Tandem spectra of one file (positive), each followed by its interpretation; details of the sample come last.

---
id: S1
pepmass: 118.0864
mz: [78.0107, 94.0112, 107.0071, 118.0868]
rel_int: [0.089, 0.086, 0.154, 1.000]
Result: Composition C5H12NO2+; not identified further. This scan alone may not settle the call. tR 254 s.

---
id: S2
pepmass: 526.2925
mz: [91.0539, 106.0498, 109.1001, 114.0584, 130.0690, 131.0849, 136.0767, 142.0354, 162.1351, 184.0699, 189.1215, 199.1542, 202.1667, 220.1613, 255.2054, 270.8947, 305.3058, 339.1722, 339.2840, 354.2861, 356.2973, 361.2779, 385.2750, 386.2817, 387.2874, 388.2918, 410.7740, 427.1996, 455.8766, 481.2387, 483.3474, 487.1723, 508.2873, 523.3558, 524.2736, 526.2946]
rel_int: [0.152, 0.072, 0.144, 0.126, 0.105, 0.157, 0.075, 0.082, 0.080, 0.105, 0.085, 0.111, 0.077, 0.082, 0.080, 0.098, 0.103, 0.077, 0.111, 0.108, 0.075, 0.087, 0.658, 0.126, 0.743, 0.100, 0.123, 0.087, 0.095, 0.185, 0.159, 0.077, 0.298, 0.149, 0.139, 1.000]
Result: Tentative composition C27H45NO7P+. tR 255 s.

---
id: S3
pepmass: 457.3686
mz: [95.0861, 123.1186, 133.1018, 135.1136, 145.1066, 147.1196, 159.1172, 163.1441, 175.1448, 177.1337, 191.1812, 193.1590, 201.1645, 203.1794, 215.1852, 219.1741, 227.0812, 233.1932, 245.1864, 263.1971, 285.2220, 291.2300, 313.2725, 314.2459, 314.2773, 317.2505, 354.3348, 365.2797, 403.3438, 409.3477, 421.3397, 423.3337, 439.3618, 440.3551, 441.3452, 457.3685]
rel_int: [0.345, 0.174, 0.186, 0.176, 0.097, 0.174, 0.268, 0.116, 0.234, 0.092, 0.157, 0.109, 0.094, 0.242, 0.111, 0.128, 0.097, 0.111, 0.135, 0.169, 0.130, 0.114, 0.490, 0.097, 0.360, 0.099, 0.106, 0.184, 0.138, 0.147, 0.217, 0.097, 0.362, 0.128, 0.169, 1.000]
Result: Tentative composition C30H49O3+. tR 256 s.

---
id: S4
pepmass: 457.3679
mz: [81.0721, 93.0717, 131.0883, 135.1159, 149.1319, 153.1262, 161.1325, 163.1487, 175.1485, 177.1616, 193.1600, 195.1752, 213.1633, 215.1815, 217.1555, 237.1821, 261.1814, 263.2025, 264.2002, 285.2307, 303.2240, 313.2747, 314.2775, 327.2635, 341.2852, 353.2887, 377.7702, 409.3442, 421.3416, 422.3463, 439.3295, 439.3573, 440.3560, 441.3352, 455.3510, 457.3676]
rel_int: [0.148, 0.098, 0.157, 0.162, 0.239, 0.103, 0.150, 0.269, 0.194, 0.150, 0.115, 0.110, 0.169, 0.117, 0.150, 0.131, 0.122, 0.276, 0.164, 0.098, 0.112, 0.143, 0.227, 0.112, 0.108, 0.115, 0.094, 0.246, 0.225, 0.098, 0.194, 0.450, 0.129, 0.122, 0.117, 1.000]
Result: Composition C30H49O3+; not identified further. tR 257 s.

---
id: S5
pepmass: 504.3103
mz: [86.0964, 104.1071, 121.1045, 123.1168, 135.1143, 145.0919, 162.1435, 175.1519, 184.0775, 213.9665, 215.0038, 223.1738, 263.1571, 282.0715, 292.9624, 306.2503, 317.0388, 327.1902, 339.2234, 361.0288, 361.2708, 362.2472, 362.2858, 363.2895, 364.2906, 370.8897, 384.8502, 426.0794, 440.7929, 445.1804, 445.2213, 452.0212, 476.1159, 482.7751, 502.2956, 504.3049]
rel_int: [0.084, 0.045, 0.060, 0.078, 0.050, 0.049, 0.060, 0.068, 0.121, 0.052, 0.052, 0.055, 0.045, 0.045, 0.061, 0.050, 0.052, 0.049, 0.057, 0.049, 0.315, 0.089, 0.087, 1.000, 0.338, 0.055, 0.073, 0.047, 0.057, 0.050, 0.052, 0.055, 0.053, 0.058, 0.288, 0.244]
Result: Tentative composition C25H47NO7P+. This scan alone may not settle the call. tR 258 s.

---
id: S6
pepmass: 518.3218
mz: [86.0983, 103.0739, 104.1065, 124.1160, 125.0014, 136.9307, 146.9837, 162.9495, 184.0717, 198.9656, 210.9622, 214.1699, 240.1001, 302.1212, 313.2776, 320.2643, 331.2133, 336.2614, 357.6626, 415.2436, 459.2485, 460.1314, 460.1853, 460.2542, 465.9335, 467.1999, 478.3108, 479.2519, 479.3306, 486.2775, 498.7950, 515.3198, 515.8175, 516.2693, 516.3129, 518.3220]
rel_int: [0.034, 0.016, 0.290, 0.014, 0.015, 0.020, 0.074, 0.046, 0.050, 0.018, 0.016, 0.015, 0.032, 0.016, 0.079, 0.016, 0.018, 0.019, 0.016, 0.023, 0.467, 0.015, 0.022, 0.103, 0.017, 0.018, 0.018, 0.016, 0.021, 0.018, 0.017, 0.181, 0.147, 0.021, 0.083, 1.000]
assignment: [null, null, "C5H14NO+", null, null, null, "C4H4O4P+", null, null, null, null, null, null, null, null, null, null, null, null, null, "C21H41NaO7P+", null, null, null, null, null, null, null, null, null, null, null, null, null, null, "C24H50NNaO7P+ (precursor)"]
Result: Probably LPC 16:0, C24H50NO7P, as [M+Na]+. Confidence 0.86. tR 265 s.

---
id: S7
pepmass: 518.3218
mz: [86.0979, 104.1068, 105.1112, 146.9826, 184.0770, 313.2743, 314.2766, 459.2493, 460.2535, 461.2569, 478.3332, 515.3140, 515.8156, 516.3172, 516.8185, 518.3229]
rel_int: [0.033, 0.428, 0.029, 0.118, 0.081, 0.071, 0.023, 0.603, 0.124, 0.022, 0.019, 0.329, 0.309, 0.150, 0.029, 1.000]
assignment: [null, "C5H14NO+", null, "C2H5NaO4P+", null, "C19H37O3+", null, "C21H41NaO7P+", null, null, null, null, null, null, null, "C24H50NNaO7P+ (precursor)"]
Result: A weak lead: LPC 16:0, C24H50NO7P, [M+Na]+. This scan alone may not settle the call. Confidence 0.69. tR 266 s.

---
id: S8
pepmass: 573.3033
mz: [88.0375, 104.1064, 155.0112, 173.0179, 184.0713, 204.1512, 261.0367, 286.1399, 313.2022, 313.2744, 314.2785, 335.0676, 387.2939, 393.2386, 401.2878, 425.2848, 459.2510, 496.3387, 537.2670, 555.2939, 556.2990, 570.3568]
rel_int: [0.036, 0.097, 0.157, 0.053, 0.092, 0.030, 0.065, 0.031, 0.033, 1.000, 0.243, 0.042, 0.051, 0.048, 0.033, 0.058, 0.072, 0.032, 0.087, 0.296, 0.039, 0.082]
assignment: [null, null, "C3H8O5P+", null, null, null, "C6H14O9P+", null, null, "C19H37O3+", null, null, null, "C19H38O6P+", null, null, "C23H40O7P+", null, null, "C25H48O11P+", null, null]
Result: A weak lead: LPI 16:0, C25H49O12P, [M+H]+. This scan alone may not settle the call. Confidence 0.68. tR 266 s.

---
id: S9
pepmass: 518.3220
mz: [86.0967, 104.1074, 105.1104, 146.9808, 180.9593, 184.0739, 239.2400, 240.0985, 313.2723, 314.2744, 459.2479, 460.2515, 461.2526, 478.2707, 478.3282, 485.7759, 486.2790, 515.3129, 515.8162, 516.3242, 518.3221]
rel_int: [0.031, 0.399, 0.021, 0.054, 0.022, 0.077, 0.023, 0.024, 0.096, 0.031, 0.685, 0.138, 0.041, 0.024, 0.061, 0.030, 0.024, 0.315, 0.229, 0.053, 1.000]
assignment: ["C5H12N+", "C5H14NO+", null, "C2H5NaO4P+", null, null, null, null, null, null, "C21H41NaO7P+", null, null, null, null, null, null, null, null, null, "C24H50NNaO7P+ (precursor)"]
Result: Probably LPC 16:0, C24H50NO7P, as [M+Na]+. Confidence 0.88. tR 268 s.

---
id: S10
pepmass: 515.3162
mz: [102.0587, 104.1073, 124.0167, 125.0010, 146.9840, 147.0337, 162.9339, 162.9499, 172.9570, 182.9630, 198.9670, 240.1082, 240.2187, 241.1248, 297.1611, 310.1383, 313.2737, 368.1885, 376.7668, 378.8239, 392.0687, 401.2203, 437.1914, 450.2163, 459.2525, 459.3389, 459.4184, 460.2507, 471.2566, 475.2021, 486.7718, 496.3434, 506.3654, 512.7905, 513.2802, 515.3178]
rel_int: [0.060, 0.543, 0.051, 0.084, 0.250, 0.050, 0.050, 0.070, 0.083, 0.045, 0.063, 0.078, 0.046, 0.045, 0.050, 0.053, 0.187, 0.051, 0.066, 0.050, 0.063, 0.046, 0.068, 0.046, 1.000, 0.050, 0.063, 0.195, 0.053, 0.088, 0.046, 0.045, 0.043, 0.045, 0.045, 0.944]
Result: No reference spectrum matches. Formula: undetermined. Precursor loses C4H8 to 459.2525. Small ions: 104.1073 C5H14NO+. Possible markers: 104.1073 (choline). tR 269 s.

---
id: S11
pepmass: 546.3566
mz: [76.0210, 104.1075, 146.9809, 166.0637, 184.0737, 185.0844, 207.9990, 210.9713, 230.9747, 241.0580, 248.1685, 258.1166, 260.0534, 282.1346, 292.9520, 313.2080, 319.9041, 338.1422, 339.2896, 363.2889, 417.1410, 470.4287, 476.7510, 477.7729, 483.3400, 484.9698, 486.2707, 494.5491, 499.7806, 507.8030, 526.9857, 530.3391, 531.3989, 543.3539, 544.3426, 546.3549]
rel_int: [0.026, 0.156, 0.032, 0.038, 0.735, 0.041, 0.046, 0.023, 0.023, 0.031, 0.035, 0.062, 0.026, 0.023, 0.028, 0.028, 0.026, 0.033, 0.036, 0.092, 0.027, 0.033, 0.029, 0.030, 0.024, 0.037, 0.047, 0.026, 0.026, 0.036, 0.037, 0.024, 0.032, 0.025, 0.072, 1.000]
assignment: [null, "C5H14NO+", null, "C5H13NO3P+", "C5H15NO4P+", null, null, null, null, null, null, null, null, null, null, null, null, null, "C21H39O3+", "C23H39O3+", null, null, null, null, null, null, null, null, null, null, null, null, null, null, null, "C28H53NO7P+ (precursor)"]
Result: Tentative composition C28H53NO7P+. Confidence 0.55. tR 270 s.

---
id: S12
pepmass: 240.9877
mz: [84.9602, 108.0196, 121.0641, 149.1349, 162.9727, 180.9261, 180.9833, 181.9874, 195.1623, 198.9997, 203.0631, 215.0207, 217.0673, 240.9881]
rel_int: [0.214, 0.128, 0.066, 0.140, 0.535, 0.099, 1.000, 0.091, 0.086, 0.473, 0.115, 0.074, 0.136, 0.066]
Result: Reads as inorganic or metal-containing ion. Confidence 0.80. tR 271 s.

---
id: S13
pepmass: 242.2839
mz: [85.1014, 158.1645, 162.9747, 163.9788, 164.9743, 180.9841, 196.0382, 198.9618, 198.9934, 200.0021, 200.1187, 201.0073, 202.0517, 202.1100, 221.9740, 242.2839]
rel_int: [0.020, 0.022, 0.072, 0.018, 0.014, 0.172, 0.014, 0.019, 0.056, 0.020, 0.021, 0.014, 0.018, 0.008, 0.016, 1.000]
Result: Tentative composition C16H36N+. tR 272 s.

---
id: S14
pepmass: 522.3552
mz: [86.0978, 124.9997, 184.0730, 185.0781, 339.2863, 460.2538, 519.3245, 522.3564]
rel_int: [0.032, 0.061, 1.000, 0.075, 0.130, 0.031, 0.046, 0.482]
assignment: [null, "C2H6O4P+", "C5H15NO4P+", null, null, null, null, "C26H53NO7P+ (precursor)"]
Result: Composition C26H53NO7P+; not identified further. Class: Glycerophospholipids. This scan alone may not settle the call. Confidence 0.98. tR 273 s.

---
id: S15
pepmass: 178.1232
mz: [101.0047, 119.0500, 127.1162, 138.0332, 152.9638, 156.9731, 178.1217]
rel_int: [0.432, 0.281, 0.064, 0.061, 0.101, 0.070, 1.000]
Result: Composition C11H16NO+; not identified further. This scan alone may not settle the call. tR 275 s.

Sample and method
Organism or sample type: Mus musculus
MS platform: maXis
Study design: Untargeted metabolomics of mouse tissues (feces, cecum, small and fetal intestine, placenta, brain) in a murine model of autism. Dams were given Streptococcus or saline, and PIC or saline control treatments, and offspring and maternal samples were profiled.
Study: CalTech murine model autism study
